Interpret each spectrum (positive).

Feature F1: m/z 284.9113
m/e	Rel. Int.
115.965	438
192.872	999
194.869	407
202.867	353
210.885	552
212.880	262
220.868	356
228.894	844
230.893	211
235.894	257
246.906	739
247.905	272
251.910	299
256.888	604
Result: Reads as inorganic or metal-containing ion. Estimated probability 0.80. Retention time: 661 s.

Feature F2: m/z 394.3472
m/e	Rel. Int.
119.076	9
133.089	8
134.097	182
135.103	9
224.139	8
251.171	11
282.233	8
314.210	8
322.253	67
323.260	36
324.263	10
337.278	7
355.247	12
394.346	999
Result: Likely DODPA, CC(C)(C)CC(C)(C)c1ccc(Nc2ccc(C(C)(C)CC(C)(C)C)cc2)cc1 or a close isomer (C28H43N, [M+H]+). Likely class: Benzene and substituted derivatives. A better scan would help confirm this. Estimated probability 0.76. Retention time: 595 s.
Structure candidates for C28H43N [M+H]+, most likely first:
- 0.43 DODPA, CC(C)(C)CC(C)(C)c1ccc(Nc2ccc(C(C)(C)CC(C)(C)C)cc2)cc1
- 0.12 CCCCCC(C)(C)c1ccc(Nc2ccc(C(C)(C)CCCCC)cc2)cc1
- 0.04 CCC(C)(C)C(C)(C)c1ccc(Nc2ccc(C(C)(C)C(C)(C)CC)cc2)cc1
- 0.03 CCCC(C)C(C)(C)c1ccc(Nc2ccc(C(C)(C)C(C)CCC)cc2)cc1
- 0.38 other

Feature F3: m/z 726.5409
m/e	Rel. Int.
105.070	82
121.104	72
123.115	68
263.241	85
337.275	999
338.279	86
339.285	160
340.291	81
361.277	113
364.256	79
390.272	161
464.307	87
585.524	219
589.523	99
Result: Precursor loses C2H8NO4P to 585.524. C41H77NO7P+; most likely C41H76NO7P as [M+H]+. No structure assigned. Estimated probability 0.98. Retention time: 595 s.

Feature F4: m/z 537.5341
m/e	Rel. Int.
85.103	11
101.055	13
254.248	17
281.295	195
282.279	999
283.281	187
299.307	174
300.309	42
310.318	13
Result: Fragment formulas: 299.307 C18H39N2O+, 282.279 C18H36NO+, 281.295 C18H37N2+. Tentatively N-[2-(hexadecanoylamino)ethyl]hexadecanamide, CCCCCCCCCCCCCCCC(=O)NCCNC(=O)CCCCCCCCCCCCCCC or a related isomer (C34H68N2O2, [M+H]+). Estimated probability 0.68. Retention time: 676 s.
Structure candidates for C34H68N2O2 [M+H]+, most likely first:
- 0.68 N-[2-(hexadecanoylamino)ethyl]hexadecanamide, CCCCCCCCCCCCCCCC(=O)NCCNC(=O)CCCCCCCCCCCCCCC
- 0.32 other

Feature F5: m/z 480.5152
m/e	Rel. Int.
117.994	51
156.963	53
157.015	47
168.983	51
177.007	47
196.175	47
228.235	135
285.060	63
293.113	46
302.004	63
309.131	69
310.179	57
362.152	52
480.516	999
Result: Best ion formula, uncertain: C32H66NO+. A better scan would help confirm this. Retention time: 591 s.

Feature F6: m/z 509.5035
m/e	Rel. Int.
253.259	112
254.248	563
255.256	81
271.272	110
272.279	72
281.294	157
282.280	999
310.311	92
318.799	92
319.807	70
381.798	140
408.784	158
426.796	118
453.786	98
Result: Best ion formula, uncertain: C32H65N2O2+. A better scan would help confirm this. Estimated probability 0.76. Retention time: 633 s.

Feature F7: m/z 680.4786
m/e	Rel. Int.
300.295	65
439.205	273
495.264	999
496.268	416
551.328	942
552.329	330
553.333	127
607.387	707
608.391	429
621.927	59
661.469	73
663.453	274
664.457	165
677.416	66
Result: Precursor loses NH3 to 663.453. Fragments: 663.453 C42H64O4P+, 551.328 C34H48O4P+, 495.264 C30H40O4P+. Likely Tris(2,4-di-tert-butylphenyl)phosphate, CC(C)(C)c1ccc(OP(=O)(Oc2ccc(C(C)(C)C)cc2C(C)(C)C)Oc2ccc(C(C)(C)C)cc2C(C)(C)C)c(C(C)(C)C)c1 (C42H63O4P, [M+NH4]+). Likely class: Organic phosphoric acids and derivatives. Estimated probability 0.79. Retention time: 673 s.
Structure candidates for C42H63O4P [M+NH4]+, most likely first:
- 0.79 Tris(2,4-di-tert-butylphenyl)phosphate, CC(C)(C)c1ccc(OP(=O)(Oc2ccc(C(C)(C)C)cc2C(C)(C)C)Oc2ccc(C(C)(C)C)cc2C(C)(C)C)c(C(C)(C)C)c1
- 0.21 other

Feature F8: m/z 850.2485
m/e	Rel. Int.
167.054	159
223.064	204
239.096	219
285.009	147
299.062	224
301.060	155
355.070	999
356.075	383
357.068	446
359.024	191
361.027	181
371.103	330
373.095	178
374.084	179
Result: Reads as siloxane background ion. Estimated probability 0.95. Retention time: 623 s.

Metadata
Sample origin: Homo sapiens
MS platform: maXis
Extract: methanol-water (4:1)
Material: breast milk
Method: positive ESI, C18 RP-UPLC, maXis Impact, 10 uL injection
Clinical group: healthy
Keywords: breast milk, GNPS, SEED CMI
Accession: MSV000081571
